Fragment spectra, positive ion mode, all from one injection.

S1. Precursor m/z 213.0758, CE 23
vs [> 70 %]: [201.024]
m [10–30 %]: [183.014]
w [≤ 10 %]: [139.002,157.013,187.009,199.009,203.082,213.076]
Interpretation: Tentative composition C10H13O5+. This spectrum alone may not be enough to confirm it. Much of the strong signal is not assigned to this ion. The spectrum may be mixed. Eluted at 2.0 min.

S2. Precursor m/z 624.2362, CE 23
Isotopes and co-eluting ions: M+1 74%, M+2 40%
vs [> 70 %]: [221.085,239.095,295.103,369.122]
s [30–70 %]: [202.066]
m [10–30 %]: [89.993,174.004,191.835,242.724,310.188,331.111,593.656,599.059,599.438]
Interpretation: Not annotated. Eluted at 2.0 min.

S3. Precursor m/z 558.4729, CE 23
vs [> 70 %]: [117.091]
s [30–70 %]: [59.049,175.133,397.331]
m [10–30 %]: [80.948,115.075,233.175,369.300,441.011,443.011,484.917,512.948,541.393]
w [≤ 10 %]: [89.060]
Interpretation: Tentative composition C32H64NO6+. The spectrum may be mixed. Eluted at 2.0 min.
Assigned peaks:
  59.049 C3H7O+
  115.075 C6H11O2+
  117.091 C6H13O2+
  175.133 C9H19O3+
  233.175 C12H25O4+
  369.300 C22H41O4+
  397.331 C24H45O4+

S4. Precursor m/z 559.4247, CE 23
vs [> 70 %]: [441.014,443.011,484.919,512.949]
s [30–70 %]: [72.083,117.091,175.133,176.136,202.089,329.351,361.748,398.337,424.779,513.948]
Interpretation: The ion is C27H60NO10+. What was isolated is the M+1 isotope of that ion. Eluted at 2.0 min.

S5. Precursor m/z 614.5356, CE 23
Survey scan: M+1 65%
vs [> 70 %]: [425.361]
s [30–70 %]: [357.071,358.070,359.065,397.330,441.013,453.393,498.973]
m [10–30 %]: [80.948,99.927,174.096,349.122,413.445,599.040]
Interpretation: Tentative composition C36H72NO6+. Much of the strong signal is not assigned to this ion. Eluted at 2.0 min.

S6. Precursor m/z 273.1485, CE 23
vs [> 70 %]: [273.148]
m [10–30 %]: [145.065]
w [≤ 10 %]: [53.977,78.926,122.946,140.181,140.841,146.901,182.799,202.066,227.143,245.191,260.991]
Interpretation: Tentative composition C17H21O3+. Confidence 0.79. The spectrum may be mixed. Eluted at 2.1 min.
Assigned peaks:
  145.065 C10H9O+
  227.143 C16H19O+
  273.148 precursor

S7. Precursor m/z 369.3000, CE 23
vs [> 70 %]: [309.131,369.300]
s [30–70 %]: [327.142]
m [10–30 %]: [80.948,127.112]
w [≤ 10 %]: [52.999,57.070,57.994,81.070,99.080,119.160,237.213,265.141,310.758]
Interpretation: Tentative composition C22H41O4+. May be an in-source fragment. The spectrum may be mixed. Eluted at 2.1 min.

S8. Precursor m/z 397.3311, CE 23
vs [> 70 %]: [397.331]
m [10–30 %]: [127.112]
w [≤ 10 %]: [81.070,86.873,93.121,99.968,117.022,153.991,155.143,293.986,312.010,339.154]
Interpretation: Tentative composition C24H45O4+. May be an in-source fragment. The spectrum may be mixed. Eluted at 2.1 min.

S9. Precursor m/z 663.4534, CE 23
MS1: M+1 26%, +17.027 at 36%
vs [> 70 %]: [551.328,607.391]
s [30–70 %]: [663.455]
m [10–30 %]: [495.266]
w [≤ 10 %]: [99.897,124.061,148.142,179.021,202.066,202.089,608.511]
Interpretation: [M+H]+ of C42H63O4P, probably Tris(2,4-di-tert-butylphenyl)phosphate, CC(C)(C)c1ccc(OP(=O)(Oc2ccc(C(C)(C)C)cc2C(C)(C)C)Oc2ccc(C(C)(C)C)cc2C(C)(C)C)c(C(C)(C)C)c1. Likely class: Organic phosphoric acids and derivatives. Confidence 0.76. Eluted at 2.4 min.
Assigned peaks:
  495.266 C30H40O4P+
  551.328 C34H48O4P+
  607.391 C38H56O4P+
  663.455 precursor
Possible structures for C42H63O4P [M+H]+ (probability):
  76% Tris(2,4-di-tert-butylphenyl)phosphate, CC(C)(C)c1ccc(OP(=O)(Oc2ccc(C(C)(C)C)cc2C(C)(C)C)Oc2ccc(C(C)(C)C)cc2C(C)(C)C)c(C(C)(C)C)c1
  24% other

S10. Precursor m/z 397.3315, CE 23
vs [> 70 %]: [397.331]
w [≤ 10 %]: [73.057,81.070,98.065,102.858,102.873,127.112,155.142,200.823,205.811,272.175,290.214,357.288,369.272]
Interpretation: Tentative composition C24H45O4+. May be an in-source fragment. The spectrum may be mixed. Eluted at 2.4 min.

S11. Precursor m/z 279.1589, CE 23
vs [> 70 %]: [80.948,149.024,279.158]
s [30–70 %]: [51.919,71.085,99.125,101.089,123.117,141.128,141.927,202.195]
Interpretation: Likely formula C16H22O4 ([M+H]+, ion C16H23O4+). The spectrum may be mixed. Eluted at 2.7 min.

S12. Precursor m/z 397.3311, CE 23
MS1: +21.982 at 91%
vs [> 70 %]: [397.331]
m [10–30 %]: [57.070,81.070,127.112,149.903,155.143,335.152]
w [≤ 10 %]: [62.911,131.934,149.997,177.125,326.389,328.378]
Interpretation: Tentative composition C24H45O4+. May be an in-source fragment. Eluted at 2.8 min.

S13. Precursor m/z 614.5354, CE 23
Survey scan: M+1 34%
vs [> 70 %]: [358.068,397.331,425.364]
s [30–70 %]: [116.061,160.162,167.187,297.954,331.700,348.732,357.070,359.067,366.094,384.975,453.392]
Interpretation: Tentative composition C36H72NO6+. Much of the strong signal is not assigned to this ion. Eluted at 2.8 min.

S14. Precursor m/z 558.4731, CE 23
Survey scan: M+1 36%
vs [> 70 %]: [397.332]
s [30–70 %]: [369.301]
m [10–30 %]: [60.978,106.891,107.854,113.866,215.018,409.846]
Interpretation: Tentative composition C32H64NO6+. Eluted at 2.9 min.

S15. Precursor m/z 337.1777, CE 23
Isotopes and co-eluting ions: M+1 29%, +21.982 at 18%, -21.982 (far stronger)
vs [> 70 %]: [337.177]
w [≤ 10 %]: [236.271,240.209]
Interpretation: Tentative composition C20H26NaO3+. Another ion of the same compound would help confirm this. Eluted at 2.9 min.

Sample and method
Organism: Homo sapiens
Mass spectrometer: Thermo Orbitrap Exploris 240
Study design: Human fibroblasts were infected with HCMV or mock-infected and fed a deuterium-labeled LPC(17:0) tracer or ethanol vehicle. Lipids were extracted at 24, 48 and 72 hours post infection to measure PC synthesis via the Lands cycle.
Material: cultured fibroblast cells
Treatment: HCMV infection (TB40/E-GFP)
Strain: HFF-hTERT fibroblasts
Time: 72 hours post infection
This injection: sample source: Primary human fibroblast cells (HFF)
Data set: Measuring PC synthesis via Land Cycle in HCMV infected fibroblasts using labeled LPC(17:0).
